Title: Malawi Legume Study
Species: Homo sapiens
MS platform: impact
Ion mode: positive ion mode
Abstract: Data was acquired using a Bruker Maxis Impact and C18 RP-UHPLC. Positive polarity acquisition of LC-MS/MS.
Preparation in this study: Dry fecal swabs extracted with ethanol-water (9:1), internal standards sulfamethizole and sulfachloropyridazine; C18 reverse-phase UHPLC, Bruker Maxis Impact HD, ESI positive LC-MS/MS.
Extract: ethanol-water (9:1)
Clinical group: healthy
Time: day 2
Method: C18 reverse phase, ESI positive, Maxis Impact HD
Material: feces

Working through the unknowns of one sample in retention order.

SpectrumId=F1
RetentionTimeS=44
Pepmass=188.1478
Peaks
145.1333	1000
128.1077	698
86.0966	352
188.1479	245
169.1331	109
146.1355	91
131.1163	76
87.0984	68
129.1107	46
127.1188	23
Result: By mass alone: 86.0966 C5H12N+.

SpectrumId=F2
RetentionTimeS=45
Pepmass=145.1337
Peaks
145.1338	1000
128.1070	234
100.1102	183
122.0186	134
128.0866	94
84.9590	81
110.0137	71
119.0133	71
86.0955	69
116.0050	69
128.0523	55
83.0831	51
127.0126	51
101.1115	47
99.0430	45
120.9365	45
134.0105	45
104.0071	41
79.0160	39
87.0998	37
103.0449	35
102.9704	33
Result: Ion formula C7H17N2O+; adduct and structure open.

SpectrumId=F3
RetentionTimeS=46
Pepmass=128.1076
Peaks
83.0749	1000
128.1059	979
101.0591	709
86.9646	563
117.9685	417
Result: Ion formula C7H14NO+; adduct and structure open. This scan alone may not settle the call.

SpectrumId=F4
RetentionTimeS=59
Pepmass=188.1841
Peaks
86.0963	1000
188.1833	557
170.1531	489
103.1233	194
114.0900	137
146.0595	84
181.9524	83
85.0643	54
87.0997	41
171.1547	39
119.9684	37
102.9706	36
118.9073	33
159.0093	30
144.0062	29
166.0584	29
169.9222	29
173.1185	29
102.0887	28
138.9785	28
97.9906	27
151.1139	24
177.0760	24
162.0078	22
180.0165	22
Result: No annotation.

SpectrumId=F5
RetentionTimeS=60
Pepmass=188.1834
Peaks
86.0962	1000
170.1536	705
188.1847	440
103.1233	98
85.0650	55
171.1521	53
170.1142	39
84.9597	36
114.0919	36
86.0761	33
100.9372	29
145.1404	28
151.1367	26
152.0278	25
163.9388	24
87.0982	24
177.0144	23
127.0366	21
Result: No confident match or formula.

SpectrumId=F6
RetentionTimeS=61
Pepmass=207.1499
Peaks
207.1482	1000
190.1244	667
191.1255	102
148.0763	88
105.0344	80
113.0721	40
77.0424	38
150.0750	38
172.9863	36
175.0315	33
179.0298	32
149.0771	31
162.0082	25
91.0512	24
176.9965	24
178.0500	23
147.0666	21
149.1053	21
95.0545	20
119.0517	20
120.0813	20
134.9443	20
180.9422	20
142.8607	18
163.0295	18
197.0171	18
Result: Ion formula C12H19N2O+; adduct and structure open. This scan alone may not settle the call.

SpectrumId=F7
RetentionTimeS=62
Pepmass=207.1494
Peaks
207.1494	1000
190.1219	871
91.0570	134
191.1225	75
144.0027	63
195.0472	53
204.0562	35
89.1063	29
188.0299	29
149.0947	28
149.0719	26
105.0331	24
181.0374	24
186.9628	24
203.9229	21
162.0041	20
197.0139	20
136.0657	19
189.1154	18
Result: Likely formula C12H18N2O ([M+H]+, ion C12H19N2O+). This scan alone may not settle the call.
Peak formulas, by exact mass: m/z 207.1494 C12H19N2O+ precursor | m/z 190.1219 C12H16NO+
Chance of each structure for C12H18N2O [M+H]+: N-(4-aminobutyl)-2-phenylacetamide, NCCCCNC(=O)Cc1ccccc1 (in silico): 0.20 | something else: 0.80

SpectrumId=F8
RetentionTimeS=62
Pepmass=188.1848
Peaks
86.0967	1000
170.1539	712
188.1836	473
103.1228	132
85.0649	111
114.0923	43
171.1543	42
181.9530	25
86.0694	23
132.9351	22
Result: By mass alone: 103.1228 C5H15N2+.

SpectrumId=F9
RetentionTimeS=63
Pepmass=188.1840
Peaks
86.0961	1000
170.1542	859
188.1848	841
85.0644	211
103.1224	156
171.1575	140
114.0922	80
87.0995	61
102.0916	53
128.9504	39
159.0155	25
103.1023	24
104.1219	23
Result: Unknown.

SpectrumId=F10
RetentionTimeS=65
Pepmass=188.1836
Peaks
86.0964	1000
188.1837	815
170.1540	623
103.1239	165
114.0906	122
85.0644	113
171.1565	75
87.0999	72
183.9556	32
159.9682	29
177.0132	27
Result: No annotation.

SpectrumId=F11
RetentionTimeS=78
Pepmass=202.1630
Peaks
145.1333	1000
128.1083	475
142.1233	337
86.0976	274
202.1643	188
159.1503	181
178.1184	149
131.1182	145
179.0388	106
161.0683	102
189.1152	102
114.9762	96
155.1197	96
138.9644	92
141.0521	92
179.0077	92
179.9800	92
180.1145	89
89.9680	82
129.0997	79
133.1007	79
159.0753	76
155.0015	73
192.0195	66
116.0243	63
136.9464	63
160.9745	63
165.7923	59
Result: No annotation.

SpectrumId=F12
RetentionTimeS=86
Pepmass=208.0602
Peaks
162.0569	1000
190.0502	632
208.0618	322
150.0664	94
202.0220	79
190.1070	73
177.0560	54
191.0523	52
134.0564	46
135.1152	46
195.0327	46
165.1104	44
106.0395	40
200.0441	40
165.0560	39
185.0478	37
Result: Ion formula C10H10NO4+; adduct and structure open. This scan alone may not settle the call.

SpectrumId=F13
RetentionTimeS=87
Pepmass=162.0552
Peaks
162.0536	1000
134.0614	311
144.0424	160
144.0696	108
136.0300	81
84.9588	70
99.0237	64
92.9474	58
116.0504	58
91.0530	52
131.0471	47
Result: Losses from the precursor: CO to 134.0614, CH2O2 to 116.0504. By mass alone: 116.0504 C8H6N+.

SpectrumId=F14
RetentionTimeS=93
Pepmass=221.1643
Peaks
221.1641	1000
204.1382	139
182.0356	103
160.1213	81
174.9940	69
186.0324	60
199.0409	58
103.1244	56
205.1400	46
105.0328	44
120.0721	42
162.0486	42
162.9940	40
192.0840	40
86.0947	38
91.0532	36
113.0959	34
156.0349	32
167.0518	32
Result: Ion formula C13H21N2O+; adduct and structure open. This scan alone may not settle the call.

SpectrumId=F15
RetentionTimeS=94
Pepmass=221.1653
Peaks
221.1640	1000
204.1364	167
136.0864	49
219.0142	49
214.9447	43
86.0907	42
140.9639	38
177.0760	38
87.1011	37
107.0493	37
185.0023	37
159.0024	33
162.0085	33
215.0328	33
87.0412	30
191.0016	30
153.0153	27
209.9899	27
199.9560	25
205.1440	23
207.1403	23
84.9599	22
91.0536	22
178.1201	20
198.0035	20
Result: Tentative composition C13H21N2O+. This scan alone may not settle the call.

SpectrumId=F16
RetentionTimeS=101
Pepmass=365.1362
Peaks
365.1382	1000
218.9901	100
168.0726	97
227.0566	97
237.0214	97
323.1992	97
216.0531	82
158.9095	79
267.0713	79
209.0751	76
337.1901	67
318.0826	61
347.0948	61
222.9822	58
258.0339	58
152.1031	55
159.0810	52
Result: Tentative composition C20H22NaO5+. Another ion of the same compound would help confirm this.
